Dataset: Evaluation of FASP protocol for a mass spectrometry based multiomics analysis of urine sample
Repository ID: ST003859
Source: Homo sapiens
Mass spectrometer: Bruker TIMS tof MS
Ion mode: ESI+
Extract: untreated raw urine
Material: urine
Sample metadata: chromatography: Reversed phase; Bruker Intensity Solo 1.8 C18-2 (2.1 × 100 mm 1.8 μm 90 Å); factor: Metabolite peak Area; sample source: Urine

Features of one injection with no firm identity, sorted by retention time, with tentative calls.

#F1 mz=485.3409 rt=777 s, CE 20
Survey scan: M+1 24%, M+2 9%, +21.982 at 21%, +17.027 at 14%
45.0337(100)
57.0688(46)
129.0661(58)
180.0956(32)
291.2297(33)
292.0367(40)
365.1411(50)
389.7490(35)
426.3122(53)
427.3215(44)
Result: Small ions: 57.0688 C4H9+, 45.0337 C2H5O+.

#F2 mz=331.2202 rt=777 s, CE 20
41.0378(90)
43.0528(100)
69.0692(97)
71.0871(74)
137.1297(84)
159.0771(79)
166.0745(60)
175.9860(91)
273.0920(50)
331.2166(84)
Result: Small ions: 69.0692 C5H9+, 43.0528 C3H7+, 41.0378 C3H5+.

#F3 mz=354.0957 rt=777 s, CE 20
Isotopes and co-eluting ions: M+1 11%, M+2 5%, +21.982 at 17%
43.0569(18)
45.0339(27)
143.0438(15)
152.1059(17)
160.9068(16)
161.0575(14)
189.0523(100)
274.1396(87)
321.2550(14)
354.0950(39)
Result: Ion C16H20NO6S+, likely [M+H]+ of C16H19NO6S; structure open. A better scan would help confirm this. (p = 0.88).
Annotated peaks: 354.0950: C16H20NO6S+ precursor; 274.1396: C16H20NO3+ loss of SO3; 189.0523: C11H9O3+; 161.0575: C10H9O2+; 152.1059: C9H14NO+; 45.0339: C2H5O+

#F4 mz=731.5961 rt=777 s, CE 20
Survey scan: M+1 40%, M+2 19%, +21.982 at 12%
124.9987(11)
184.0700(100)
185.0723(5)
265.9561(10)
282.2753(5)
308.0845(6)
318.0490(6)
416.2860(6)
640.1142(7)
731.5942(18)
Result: The ion is C41H84N2O6P+.

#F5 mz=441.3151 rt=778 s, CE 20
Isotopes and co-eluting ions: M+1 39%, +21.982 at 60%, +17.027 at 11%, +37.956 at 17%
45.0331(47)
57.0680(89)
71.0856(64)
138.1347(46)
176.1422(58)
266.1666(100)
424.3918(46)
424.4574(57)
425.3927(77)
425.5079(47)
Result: Tentative composition C25H45O6+. A better scan would help confirm this. Much of the strong signal is not assigned to this ion.

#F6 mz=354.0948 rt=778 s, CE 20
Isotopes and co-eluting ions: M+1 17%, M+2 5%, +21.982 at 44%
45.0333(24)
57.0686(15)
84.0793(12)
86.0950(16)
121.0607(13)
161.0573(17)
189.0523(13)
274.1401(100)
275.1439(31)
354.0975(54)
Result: Ion C16H20NO6S+, likely [M+H]+ of C16H19NO6S; structure open. A better scan would help confirm this. (p = 0.88).
Annotated peaks: 354.0975: C16H20NO6S+ precursor; 274.1401: C16H20NO3+ loss of SO3; 189.0523: C11H9O3+; 161.0573: C10H9O2+; 86.0950: C5H12N+; 84.0793: C5H10N+; 57.0686: C4H9+; 45.0333: C2H5O+

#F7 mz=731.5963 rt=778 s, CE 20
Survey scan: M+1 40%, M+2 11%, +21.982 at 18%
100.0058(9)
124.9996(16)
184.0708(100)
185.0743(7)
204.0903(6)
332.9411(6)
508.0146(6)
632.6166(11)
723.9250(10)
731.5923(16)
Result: Tentative composition C41H84N2O6P+. Likely class: Sphingolipids. (p = 0.90).
Annotated peaks: 184.0708: C5H15NO4P+; 124.9996: C2H6O4P+

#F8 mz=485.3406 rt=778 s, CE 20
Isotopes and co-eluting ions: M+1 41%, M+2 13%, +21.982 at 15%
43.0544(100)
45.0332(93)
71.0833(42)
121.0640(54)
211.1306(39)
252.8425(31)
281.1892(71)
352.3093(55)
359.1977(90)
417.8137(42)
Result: Small ions: 71.0833 C5H11+, 45.0332 C2H5O+, 43.0544 C3H7+. Ranked ion formulas (unconfirmed): C34H45O2+ (55% of fragment height).

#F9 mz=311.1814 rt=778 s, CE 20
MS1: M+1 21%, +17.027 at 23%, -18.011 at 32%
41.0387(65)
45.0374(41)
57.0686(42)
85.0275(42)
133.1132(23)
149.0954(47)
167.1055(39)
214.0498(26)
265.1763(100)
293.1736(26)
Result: Tentative composition C17H27O5+. A better scan would help confirm this. (p = 0.71).
Annotated peaks: 293.1736: C17H25O4+ loss of H2O; 265.1763: C16H25O3+ loss of CH2O2; 167.1055: C10H15O2+; 149.0954: C10H13O+; 85.0275: C4H5O2+; 57.0686: C4H9+; 41.0387: C3H5+

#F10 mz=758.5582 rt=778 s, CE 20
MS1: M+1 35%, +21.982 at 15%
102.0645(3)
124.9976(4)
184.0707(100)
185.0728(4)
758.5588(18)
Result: Tentatively the lipid PC 34:2 (C42H80NO8P, [M+H]+). (p = 0.53).
Annotated peaks: 758.5588: C42H81NO8P+ precursor; 184.0707: C5H15NO4P+

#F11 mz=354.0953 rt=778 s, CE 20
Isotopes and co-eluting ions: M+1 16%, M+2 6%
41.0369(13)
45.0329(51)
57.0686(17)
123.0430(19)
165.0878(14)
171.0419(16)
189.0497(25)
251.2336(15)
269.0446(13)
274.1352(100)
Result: The ion is C16H20NO6S+. A better scan would help confirm this.

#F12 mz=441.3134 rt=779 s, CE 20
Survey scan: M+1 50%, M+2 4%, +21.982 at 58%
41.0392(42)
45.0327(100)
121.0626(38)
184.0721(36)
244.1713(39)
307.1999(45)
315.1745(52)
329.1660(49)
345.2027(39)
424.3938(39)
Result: Small ions: 45.0327 C2H5O+, 41.0392 C3H5+.

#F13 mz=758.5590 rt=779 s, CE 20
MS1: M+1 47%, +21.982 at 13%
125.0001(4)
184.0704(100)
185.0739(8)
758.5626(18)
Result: Tentatively the lipid PC 34:2 (C42H80NO8P, [M+H]+). (p = 0.53).
Annotated peaks: 758.5626: C42H81NO8P+ precursor; 184.0704: C5H15NO4P+

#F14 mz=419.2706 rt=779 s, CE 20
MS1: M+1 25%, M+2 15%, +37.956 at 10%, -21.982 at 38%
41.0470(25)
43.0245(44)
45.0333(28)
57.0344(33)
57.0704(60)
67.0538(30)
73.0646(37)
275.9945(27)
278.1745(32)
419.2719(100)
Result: Small ions: 57.0704 C4H9+, 57.0344 C3H5O+, 45.0333 C2H5O+.

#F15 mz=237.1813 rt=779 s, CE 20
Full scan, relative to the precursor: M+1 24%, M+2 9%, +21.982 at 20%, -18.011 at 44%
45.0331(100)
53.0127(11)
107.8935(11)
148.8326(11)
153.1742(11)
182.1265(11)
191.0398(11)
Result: Tentative composition C15H25O2+. A better scan would help confirm this. (p = 0.75).
Possible structures for C15H24O2 [M+H]+ (probability): 18% Geranyl tiglate, CC=C(C)C(=O)OCC=C(C)CCC=C(C)C; 3% CC=C(C)C(=O)OC(C)(C)C1CC=C(C)CC1; 79% something else
Annotated peaks: 45.0331: C2H5O+

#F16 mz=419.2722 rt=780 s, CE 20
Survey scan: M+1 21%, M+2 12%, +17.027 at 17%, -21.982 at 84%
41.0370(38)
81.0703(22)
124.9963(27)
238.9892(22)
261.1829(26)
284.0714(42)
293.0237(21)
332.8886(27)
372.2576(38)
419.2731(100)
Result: Small ions: 81.0703 C6H9+, 41.0370 C3H5+.

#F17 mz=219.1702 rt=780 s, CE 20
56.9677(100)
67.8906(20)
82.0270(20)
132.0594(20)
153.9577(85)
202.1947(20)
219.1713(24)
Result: The ion is C15H23O+. A better scan would help confirm this. Much of the strong signal is not assigned to this ion.

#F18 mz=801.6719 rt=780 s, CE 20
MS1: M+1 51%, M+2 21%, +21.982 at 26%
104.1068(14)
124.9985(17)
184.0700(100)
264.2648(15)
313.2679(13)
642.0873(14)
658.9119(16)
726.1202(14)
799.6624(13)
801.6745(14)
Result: Tentative composition C46H94N2O6P+.

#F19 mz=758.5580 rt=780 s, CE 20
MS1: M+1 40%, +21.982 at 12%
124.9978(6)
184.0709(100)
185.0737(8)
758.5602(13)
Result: Tentatively the lipid PC 34:2 (C42H80NO8P, [M+H]+). (p = 0.53).
Annotated peaks: 758.5602: C42H81NO8P+ precursor; 184.0709: C5H15NO4P+; 124.9978: C2H6O4P+

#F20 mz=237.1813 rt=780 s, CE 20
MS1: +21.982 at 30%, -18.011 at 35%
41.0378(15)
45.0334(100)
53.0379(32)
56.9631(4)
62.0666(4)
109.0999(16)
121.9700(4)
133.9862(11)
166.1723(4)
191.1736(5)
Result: Ion C15H25O2+, likely [M+H]+ of C15H24O2; structure open. A better scan would help confirm this. (p = 0.77).
Possible structures for C15H24O2 [M+H]+ (probability): 38% Geranyl tiglate, CC=C(C)C(=O)OCC=C(C)CCC=C(C)C; 62% something else
Annotated peaks: 109.0999: C8H13+; 53.0379: C4H5+; 45.0334: C2H5O+; 41.0378: C3H5+

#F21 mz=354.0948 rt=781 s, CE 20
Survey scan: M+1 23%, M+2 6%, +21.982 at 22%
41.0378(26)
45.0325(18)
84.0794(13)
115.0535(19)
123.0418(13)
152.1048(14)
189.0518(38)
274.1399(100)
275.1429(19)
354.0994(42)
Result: Ion C16H20NO6S+, likely [M+H]+ of C16H19NO6S; structure open. (p = 0.89).
Possible structures for C16H19NO6S [M+H]+ (probability): 7% O=C(C=CC=Cc1ccc(O)c(OS(=O)(=O)O)c1)N1CCCCC1 (in silico); 4% O=C(C=CC=Cc1ccc(OS(=O)(=O)O)c(O)c1)N1CCCCC1 (in silico); 89% something else
Annotated peaks: 354.0994: C16H20NO6S+ precursor; 274.1399: C16H20NO3+ loss of SO3; 189.0518: C11H9O3+; 152.1048: C9H14NO+; 123.0418: C7H7O2+; 115.0535: C9H7+; 84.0794: C5H10N+; 45.0325: C2H5O+; 41.0378: C3H5+

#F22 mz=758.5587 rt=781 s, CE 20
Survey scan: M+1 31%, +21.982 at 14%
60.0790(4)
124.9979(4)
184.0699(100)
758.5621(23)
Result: The ion is C42H81NO8P+. A better scan would help confirm this.

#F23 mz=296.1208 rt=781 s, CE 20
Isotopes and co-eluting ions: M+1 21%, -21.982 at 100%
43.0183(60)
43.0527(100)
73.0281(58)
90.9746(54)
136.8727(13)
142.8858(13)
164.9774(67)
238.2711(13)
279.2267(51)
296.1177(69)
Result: Small ions: 73.0281 C3H5O2+, 43.0527 C3H7+, 43.0183 C2H3O+.

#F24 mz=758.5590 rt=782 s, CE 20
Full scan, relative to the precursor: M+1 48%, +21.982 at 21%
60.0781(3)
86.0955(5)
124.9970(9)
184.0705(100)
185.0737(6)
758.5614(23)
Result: Tentatively the lipid PC 34:2 (C42H80NO8P, [M+H]+). (p = 0.52).
Annotated peaks: 758.5614: C42H81NO8P+ precursor; 184.0705: C5H15NO4P+; 86.0955: C5H12N+

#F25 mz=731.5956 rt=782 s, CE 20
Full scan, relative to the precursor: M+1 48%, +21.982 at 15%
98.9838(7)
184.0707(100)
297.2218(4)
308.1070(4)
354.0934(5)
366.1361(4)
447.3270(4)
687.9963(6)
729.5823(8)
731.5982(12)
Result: Tentative composition C41H84N2O6P+. (p = 0.65).
Annotated peaks: 731.5982: C41H84N2O6P+ precursor; 447.3270: C23H48N2O4P+; 297.2218: C21H29O+; 184.0707: C5H15NO4P+; 98.9838: H4O4P+

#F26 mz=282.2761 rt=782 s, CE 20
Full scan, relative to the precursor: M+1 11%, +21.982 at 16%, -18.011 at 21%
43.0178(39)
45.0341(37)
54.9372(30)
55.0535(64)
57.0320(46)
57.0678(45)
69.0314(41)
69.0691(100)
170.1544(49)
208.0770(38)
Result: Tentative composition C18H36NO+. The call may need more than this one scan. (p = 0.57).
Annotated peaks: 170.1544: C10H20NO+; 69.0691: C5H9+; 69.0314: C4H5O+; 57.0678: C4H9+; 57.0320: C3H5O+; 55.0535: C4H7+; 45.0341: C2H5O+; 43.0178: C2H3O+

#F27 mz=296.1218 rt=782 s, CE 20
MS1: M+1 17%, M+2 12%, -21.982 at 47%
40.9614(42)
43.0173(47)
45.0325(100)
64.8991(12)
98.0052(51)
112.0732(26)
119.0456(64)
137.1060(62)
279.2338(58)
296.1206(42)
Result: Small ions: 45.0325 C2H5O+, 43.0173 C2H3O+.

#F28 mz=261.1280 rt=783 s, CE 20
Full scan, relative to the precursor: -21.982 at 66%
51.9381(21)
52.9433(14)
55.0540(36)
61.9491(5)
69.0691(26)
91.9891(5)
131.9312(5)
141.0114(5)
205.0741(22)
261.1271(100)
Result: Small ions: 69.0691 C5H9+, 55.0540 C4H7+.

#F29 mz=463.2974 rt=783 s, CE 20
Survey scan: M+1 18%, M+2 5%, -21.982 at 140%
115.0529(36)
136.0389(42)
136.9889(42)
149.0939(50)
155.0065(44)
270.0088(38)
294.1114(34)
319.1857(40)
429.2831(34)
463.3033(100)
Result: Tentative composition C25H44NaO6+. Another ion of the same compound would help confirm this. Much of the strong signal is not assigned to this ion.

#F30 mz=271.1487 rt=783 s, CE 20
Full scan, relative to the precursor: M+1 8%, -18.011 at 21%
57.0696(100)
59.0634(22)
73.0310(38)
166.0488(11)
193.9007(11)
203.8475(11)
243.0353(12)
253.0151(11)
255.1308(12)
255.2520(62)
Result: Tentative composition C21H19+. Possibly formed in the source. Much of the strong signal is not assigned to this ion.

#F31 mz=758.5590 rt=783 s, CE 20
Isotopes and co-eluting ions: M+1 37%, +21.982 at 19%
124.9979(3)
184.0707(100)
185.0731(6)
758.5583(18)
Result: Tentatively the lipid PC 34:2 (C42H80NO8P, [M+H]+). (p = 0.54).
Annotated peaks: 758.5583: C42H81NO8P+ precursor; 184.0707: C5H15NO4P+

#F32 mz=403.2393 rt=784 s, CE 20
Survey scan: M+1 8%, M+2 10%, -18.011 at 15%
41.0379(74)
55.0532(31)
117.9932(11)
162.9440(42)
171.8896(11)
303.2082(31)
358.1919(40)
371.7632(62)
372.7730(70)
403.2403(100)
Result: Small ions: 55.0532 C4H7+, 41.0379 C3H5+.

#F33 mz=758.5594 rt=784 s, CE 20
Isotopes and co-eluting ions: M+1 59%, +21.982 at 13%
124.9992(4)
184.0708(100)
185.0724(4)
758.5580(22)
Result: Tentatively the lipid PC 34:2 (C42H80NO8P, [M+H]+). (p = 0.53).
Annotated peaks: 758.5580: C42H81NO8P+ precursor; 184.0708: C5H15NO4P+

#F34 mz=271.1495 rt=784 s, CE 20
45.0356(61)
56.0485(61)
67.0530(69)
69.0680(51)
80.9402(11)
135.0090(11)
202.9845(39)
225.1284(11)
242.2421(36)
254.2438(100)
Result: Small ions: 69.0680 C5H9+, 56.0485 C3H6N+.
